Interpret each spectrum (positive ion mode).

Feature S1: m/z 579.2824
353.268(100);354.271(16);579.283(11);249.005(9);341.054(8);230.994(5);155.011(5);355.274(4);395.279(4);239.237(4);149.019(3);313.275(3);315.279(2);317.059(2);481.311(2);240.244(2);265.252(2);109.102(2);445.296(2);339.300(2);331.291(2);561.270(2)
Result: Probably SQMG 16:0, C25H48O11S, as [M+Na]+. Estimated probability 0.74. Retention 6.9 min.

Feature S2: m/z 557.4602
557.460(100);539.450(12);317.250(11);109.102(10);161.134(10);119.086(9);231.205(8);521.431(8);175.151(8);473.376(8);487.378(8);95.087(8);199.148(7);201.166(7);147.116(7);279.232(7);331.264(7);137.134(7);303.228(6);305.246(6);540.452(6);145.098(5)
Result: Best ion formula, uncertain: C36H61O4+. Estimated probability 0.89. Retention 7.1 min.
Annotated peaks: 109.102 C8H13+; 119.086 C9H11+; 137.134 C10H17+; 147.116 C11H15+; 161.134 C12H17+; 199.148 C15H19+; 201.166 C15H21+; 279.232 C18H31O2+; 303.228 C20H31O2+; 305.246 C20H33O2+; 317.250 C21H33O2+; 331.264 C22H35O2+; 473.376 C34H49O+; 487.378 C31H51O4+; 521.431 C36H57O2+; 539.450 C36H59O3+; 557.460 C36H61O4+ precursor

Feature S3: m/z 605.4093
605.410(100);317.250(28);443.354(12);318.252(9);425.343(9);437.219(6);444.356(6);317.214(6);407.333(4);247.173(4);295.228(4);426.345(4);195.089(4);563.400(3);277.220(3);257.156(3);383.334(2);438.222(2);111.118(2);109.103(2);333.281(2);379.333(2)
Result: Losses from the precursor: C2H2O to 563.400, C6H10O5 to 443.354, C6H12O6 to 425.343. By mass alone: 111.118 C8H15+, 109.103 C8H13+. Ranked ion formulas (unconfirmed): C36H53N4O4+, score 0.14; C32H61O8S+, score 0.12. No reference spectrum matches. Retention 7.3 min.

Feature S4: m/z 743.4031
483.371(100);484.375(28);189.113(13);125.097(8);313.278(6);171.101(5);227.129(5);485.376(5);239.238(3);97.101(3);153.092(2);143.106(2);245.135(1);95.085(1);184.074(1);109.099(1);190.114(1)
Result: Tentatively the lipid PI 25:1;O2 (C34H63O15P, [M+H]+). Estimated probability 0.67. Retention 7.3 min.
Annotated peaks: 125.097 C8H13O+; 171.101 C9H15O3+; 189.113 C9H17O4+; 227.129 C12H19O4+

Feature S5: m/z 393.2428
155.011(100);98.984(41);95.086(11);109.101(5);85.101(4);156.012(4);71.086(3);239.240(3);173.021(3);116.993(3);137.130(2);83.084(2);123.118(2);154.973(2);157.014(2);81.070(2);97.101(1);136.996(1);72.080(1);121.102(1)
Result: The ion is C19H38O6P+. Likely class: Glycerophospholipids. Estimated probability 0.99. Retention 7.4 min.
Annotated peaks: 95.086 C7H11+; 98.984 H4O4P+; 109.101 C8H13+

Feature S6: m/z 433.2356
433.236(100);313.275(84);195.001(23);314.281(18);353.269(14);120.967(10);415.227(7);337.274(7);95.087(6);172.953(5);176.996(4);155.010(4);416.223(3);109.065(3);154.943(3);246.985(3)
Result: The ion is C19H39NaO7P+. Retention 7.4 min.

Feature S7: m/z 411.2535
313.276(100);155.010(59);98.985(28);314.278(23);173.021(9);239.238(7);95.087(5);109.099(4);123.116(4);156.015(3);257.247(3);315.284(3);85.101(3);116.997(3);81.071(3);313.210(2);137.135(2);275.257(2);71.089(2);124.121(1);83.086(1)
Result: Probably LPA 16:0, C19H39O7P, as [M+H]+. This scan alone may not settle the call. Estimated probability 0.73. Retention 7.4 min.
Annotated peaks: 95.087 C7H11+; 98.985 H4O4P+; 155.010 C3H8O5P+; 173.021 C3H10O6P+; 239.238 C16H31O+; 313.276 C19H37O3+

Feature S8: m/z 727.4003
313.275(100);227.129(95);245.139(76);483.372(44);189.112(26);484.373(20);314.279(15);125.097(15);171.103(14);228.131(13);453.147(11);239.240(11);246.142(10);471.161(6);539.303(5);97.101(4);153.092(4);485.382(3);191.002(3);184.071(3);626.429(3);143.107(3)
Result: Tentatively the lipid SQDG 25:1;O2 (C34H62O14S, [M+H]+). Estimated probability 0.53. Retention 7.5 min.
Annotated peaks: 97.101 C7H13+; 125.097 C8H13O+; 171.103 C9H15O3+; 189.112 C9H17O4+; 227.129 C12H19O4+; 245.139 C12H21O5+; 313.275 C19H37O3+; 453.147 C18H29O11S+; 483.372 C28H51O6+; 539.303 C25H47O12+

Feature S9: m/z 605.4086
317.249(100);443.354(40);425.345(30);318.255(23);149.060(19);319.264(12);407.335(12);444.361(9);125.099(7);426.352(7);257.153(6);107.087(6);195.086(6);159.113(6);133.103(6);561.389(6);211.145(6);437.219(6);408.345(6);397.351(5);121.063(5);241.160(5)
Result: Losses from the precursor: C6H10O5 to 443.354, C6H12O6 to 425.345. No formula scored well. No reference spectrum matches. Retention 7.7 min.

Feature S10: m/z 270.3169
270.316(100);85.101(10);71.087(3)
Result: The ion is C18H40N+. Likely class: Organonitrogen compounds. This scan alone may not settle the call. Estimated probability 0.98. Retention 7.8 min.
Annotated peaks: 85.101 C6H13+; 270.316 C18H40N+ precursor

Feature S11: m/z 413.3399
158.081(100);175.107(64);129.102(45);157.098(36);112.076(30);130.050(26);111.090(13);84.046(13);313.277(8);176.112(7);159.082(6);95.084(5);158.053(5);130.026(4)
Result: [M+H]+ of C23H44N2O4; probably 5-(ethylamino)-2-(hexadecanoylamino)-5-oxopentanoic acid, CCCCCCCCCCCCCCCC(=O)NC(CCC(=O)NCC)C(=O)O or a near isomer. Likely class: Carboxylic acids and derivatives. Estimated probability 0.70. Retention 7.8 min.
Annotated peaks: 84.046 C4H6NO+; 95.084 C7H11+; 111.090 C6H11N2+; 112.076 C6H10NO+; 129.102 C6H13N2O+; 130.050 C5H8NO3+; 157.098 C7H13N2O2+; 158.081 C7H12NO3+; 175.107 C7H15N2O3+
Chance of each structure for C23H44N2O4 [M+H]+: 5-(ethylamino)-2-(hexadecanoylamino)-5-oxopentanoic acid, CCCCCCCCCCCCCCCC(=O)NC(CCC(=O)NCC)C(=O)O (0.70); not listed (0.30)

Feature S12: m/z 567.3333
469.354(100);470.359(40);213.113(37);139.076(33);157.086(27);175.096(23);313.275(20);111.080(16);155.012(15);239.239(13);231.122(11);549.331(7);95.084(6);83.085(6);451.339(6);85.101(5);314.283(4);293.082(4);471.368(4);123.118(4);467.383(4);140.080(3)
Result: Losses from the precursor: H3PO4 to 469.354. By mass alone: 83.085 C6H11+. No formula scored well. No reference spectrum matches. Retention 7.9 min.

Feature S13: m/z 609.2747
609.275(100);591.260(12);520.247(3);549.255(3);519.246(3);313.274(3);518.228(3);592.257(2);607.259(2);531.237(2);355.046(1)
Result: Losses from the precursor: H2O to 591.260, C2H4O2 to 549.255. Ranked ion formulas (unconfirmed): C40H37N2O4+, score 0.55; C31H45O10S+, score 0.18; C31H42N2NaO9+, score 0.17. If right, neutral C40H36N2O4, [M+H]+. Assuming C40H37N2O4+: peaks explained: 591.260 C40H35N2O3+, 549.255 C38H33N2O2+, 520.247 C34H34NO4+, 519.246 C37H31N2O+, 518.228 C34H32NO4+. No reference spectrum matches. Retention 8.0 min.

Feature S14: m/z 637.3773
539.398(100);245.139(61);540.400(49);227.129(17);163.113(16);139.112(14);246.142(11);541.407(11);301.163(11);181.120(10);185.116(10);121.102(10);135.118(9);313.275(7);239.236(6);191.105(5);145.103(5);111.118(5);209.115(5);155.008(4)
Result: Losses from the precursor: H3PO4 to 539.398. By mass alone: 135.118 C10H15+, 121.102 C9H13+. Ranked ion formulas (unconfirmed): C35H57O8S+, score 0.15. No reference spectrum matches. Retention 8.0 min.

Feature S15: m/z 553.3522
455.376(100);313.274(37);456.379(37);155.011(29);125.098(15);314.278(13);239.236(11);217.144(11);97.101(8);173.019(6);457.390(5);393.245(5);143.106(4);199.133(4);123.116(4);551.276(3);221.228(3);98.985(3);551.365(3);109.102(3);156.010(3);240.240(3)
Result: Tentatively the lipid PA 24:0;O (C27H53O9P, [M+H]+). Estimated probability 0.69. Retention 8.1 min.
Annotated peaks: 97.101 C7H13+; 143.106 C8H15O2+; 173.019 C3H10O6P+; 217.144 C11H21O4+; 239.236 C16H31O+; 313.274 C19H37O3+; 455.376 C27H51O5+; 457.390 C27H53O5+

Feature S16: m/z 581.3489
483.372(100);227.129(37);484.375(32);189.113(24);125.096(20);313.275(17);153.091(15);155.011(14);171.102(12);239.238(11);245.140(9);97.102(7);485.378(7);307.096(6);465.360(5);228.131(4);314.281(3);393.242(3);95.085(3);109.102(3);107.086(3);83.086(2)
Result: Tentatively the lipid PA 25:1;O2 (C28H53O10P, [M+H]+). Estimated probability 0.98. Retention 8.1 min.
Annotated peaks: 97.102 C7H13+; 125.096 C8H13O+; 153.091 C9H13O2+; 171.102 C9H15O3+; 189.113 C9H17O4+; 227.129 C12H19O4+; 239.238 C16H31O+; 245.140 C12H21O5+; 313.275 C19H37O3+; 483.372 C28H51O6+

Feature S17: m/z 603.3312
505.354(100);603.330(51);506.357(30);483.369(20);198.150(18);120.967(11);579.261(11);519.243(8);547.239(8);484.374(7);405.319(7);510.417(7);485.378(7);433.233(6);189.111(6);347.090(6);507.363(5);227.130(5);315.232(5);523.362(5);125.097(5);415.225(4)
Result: Tentatively the lipid PA 25:1;O2 (C28H53O10P, [M+Na]+). Estimated probability 0.60. Retention 8.1 min.
Annotated peaks: 120.967 C2H2O4P+; 125.097 C8H13O+; 189.111 C9H17O4+; 227.130 C12H19O4+; 405.319 C22H45O6+; 483.369 C26H52NaO6+; 505.354 C28H50NaO6+; 507.363 C28H52NaO6+; 523.362 C28H52NaO7+; 603.330 C28H53NaO10P+ precursor

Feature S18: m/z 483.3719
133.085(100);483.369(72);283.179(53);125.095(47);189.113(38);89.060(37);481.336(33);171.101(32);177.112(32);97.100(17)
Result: By mass alone: 97.100 C7H13+, 89.060 C4H9O2+. Possible markers: 89.060 (polyethylene glycol unit). No formula scored well. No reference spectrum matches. Retention 8.1 min.

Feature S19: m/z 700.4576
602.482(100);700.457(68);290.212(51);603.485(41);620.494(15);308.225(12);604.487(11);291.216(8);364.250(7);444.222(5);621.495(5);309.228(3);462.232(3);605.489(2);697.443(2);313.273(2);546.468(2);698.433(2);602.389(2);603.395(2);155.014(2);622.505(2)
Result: Losses from the precursor: H3PO4 to 602.482. Ranked ion formulas (unconfirmed): C37H67NO9P+, score 0.12. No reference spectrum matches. Retention 8.3 min.

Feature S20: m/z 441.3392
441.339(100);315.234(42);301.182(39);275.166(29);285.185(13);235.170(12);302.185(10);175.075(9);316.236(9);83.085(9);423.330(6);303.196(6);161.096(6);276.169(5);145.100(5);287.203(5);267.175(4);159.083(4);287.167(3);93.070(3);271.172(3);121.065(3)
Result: Best ion formula, uncertain: C29H45O3+. Estimated probability 0.85. Retention 8.3 min.
Annotated peaks: 83.085 C6H11+; 93.070 C7H9+; 121.065 C8H9O+; 145.100 C11H13+; 161.096 C11H13O+; 175.075 C11H11O2+; 235.170 C15H23O2+; 267.175 C19H23O+; 275.166 C17H23O3+; 285.185 C19H25O2+; 287.167 C18H23O3+; 287.203 C19H27O2+; 301.182 C19H25O3+; 303.196 C19H27O3+; 315.234 C21H31O2+; 441.339 C29H45O3+ precursor

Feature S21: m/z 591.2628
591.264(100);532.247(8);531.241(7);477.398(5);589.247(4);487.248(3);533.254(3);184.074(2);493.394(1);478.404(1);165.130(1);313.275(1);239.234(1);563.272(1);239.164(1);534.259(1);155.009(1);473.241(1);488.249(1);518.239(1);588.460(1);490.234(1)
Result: Losses from the precursor: C2H4O2 to 531.241. No formula scored well. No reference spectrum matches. Retention 8.7 min.

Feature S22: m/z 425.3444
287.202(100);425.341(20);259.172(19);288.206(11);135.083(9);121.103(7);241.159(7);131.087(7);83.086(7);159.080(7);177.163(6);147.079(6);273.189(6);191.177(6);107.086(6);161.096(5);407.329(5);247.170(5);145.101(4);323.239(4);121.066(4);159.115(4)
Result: Ranked ion formulas (unconfirmed): C29H45O2+, score 0.55. Assuming C29H45O2+: main product ions: 407.329 C29H43O+, 323.239 C23H31O+, 287.202 C19H27O2+, 259.172 C17H23O2+, 247.170 C16H23O2+, 241.159 C17H21O+, 191.177 C14H23+, 177.163 C13H21+, 161.096 C11H13O+, 159.115 C12H15+, 159.080 C11H11O+, 147.079 C10H11O+, 145.101 C11H13+, 131.087 C10H11+, 121.066 C8H9O+, 107.086 C8H11+, 83.086 C6H11+. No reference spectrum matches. Retention 8.8 min.

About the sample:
Source given for the study: food fermentation metagenome
Acquired on: maXis
Method: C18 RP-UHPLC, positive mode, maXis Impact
Extract: ethanol
Project: GFOP - Food - Plate6 chocolate tea egg
